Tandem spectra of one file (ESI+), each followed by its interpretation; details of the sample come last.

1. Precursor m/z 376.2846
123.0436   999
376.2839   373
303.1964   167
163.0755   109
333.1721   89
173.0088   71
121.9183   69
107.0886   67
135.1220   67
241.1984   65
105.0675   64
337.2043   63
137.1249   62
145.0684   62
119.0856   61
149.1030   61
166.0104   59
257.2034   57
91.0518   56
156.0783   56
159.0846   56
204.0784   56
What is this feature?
Tentative composition C23H38NO3+. (p = 0.80). Observed at 7.5 min.
Fragment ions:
376.2839 precursor
303.1964 C19H27O3+ (loss of C4H11N)
163.0755 C10H11O2+
123.0436 C7H7O2+
119.0856 C9H11+

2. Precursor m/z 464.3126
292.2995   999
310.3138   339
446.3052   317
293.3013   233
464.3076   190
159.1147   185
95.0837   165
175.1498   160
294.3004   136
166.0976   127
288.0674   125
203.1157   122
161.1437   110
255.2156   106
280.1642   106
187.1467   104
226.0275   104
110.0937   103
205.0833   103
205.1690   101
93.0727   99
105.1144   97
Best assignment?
Tentative composition C23H47NO6P+. Observed at 7.5 min.

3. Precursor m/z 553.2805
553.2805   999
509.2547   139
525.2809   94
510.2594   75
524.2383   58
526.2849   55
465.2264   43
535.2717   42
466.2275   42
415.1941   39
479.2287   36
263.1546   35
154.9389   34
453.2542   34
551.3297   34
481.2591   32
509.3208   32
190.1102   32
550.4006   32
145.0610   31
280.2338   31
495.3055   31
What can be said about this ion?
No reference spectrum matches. Candidate ion formulas, none certain: C33H37N4O4+, score 0.10. Mass differences fit H2O to 535.2717. Observed at 7.6 min.

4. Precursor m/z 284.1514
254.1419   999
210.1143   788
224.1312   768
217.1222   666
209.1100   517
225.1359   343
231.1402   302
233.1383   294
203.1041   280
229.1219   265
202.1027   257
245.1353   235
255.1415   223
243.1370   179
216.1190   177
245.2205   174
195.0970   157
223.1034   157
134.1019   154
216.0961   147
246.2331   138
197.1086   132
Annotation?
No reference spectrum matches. No confident formula. Mass differences fit CH2O to 254.1419, C2H4O2 to 224.1312. Observed at 7.6 min.

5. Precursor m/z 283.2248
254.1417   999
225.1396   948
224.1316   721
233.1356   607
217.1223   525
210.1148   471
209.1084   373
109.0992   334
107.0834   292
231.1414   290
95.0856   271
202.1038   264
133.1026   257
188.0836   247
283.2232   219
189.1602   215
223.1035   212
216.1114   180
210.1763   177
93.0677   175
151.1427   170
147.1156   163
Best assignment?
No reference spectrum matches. No confident formula. By mass alone: 95.0856 C7H11+. Observed at 7.6 min.

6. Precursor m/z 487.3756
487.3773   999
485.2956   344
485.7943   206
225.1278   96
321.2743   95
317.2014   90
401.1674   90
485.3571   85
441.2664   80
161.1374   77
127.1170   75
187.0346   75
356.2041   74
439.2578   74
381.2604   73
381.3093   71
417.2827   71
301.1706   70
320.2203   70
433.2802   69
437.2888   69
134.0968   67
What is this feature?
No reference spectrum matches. No confident formula. By mass alone: 134.0968 C9H12N+. Observed at 7.7 min.

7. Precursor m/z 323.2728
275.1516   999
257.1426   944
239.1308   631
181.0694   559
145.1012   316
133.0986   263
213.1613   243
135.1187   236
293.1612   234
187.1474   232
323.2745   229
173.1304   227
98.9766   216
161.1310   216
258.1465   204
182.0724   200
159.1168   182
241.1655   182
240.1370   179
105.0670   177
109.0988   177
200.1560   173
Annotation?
Ion formula C24H35+; adduct and structure open. Another ion of the same compound would help confirm this. Much of the strong signal is not assigned to this ion. Observed at 7.7 min.

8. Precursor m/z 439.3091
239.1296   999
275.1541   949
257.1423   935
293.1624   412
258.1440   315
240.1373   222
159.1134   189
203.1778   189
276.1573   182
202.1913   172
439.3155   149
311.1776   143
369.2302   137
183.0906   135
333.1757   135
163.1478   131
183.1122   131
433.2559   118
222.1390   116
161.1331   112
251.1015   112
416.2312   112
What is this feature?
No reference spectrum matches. No confident formula. By mass alone: 163.1478 C12H19+, 161.1331 C12H17+. Observed at 7.8 min.

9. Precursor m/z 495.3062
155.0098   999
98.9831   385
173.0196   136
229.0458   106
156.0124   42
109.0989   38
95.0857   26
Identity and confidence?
Likely formula C24H47O8P ([M+H]+, ion C24H48O8P+). Class: Glycerophospholipids. (p = 0.96). Observed at 7.9 min.
Fragment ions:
229.0458 C6H14O7P+
173.0196 C3H10O6P+
155.0098 C3H8O5P+
98.9831 H4O4P+

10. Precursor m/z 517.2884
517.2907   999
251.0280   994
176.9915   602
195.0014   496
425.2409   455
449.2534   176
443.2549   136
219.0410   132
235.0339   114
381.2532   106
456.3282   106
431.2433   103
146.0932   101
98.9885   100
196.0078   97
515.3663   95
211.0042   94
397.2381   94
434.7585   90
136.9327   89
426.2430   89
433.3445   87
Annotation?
Tentatively the lipid LPG O-18:2 (C24H47O8P, [M+Na]+). A better scan would help confirm this. (p = 0.55). Observed at 7.9 min.
Fragment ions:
517.2907 precursor
251.0280 C6H13NaO7P+
195.0014 C3H9NaO6P+
176.9915 C3H7NaO5P+

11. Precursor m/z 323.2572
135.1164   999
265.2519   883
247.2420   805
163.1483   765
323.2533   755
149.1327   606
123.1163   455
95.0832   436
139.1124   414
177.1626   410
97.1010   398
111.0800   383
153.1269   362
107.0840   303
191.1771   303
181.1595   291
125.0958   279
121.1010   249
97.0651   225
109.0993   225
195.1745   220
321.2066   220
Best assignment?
Tentative composition C18H36NaO3+. (p = 0.75). Observed at 8.1 min.
Candidates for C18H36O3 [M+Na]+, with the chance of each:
0.24 18-hydroxyoctadecanoic acid, O=C(O)CCCCCCCCCCCCCCCCCO
0.11 10(S)-Hydroxyoctadecanoic acid, CCCCCCCCC(O)CCCCCCCCC(=O)O
0.04 9-hydroxy-octadecanoate, CCCCCCCCCC(O)CCCCCCCC(=O)O
0.04 11-Hydroxystearic acid, CCCCCCCC(O)CCCCCCCCCC(=O)O
0.57 none of these
Fragment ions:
323.2533 precursor
247.2420 C18H31+ (loss of H5NaO3)
195.1745 C13H23O+
181.1595 C12H21O+
163.1483 C12H19+
153.1269 C10H17O+
149.1327 C11H17+
139.1124 C9H15O+
135.1164 C10H15+
125.0958 C8H13O+
123.1163 C9H15+
121.1010 C9H13+
111.0800 C7H11O+
97.1010 C7H13+
97.0651 C6H9O+

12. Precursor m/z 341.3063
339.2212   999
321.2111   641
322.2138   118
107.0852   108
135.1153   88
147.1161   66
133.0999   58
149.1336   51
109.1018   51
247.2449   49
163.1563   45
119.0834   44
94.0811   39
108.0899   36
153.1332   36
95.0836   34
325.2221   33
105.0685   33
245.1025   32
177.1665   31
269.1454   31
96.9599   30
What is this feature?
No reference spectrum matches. No confident formula. By mass alone: 109.1018 C8H13+, 107.0852 C8H11+. Observed at 8.3 min.

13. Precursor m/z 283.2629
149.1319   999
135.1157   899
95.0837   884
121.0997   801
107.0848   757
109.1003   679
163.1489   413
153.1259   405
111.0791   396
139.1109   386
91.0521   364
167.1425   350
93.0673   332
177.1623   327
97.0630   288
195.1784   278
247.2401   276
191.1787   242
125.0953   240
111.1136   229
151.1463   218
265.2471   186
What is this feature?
Likely formula C18H34O2 ([M+H]+, ion C18H35O2+). (p = 0.84). Observed at 8.3 min.
Fragment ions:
247.2401 C18H31+ (loss of 2 H2O)
167.1425 C11H19O+
153.1259 C10H17O+
151.1463 C11H19+
149.1319 C11H17+
139.1109 C9H15O+
135.1157 C10H15+
125.0953 C8H13O+
121.0997 C9H13+
111.0791 C7H11O+
109.1003 C8H13+
107.0848 C8H11+

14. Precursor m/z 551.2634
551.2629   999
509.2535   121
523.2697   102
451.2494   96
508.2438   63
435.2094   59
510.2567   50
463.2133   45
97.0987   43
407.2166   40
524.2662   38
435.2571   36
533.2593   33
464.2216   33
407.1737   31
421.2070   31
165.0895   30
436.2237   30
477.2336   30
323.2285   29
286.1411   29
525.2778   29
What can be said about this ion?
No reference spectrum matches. No confident formula. Mass differences fit CO to 523.2697, C2H2O to 509.2535. Observed at 8.4 min.

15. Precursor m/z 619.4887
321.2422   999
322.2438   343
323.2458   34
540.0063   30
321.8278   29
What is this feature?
Tentative composition C36H68NaO6+. (p = 0.82). Observed at 8.5 min.

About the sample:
Organism: Homo sapiens
Instrument: maXis
Method: organic extract, maXis
Material: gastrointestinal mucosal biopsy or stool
Dataset: Human dataset
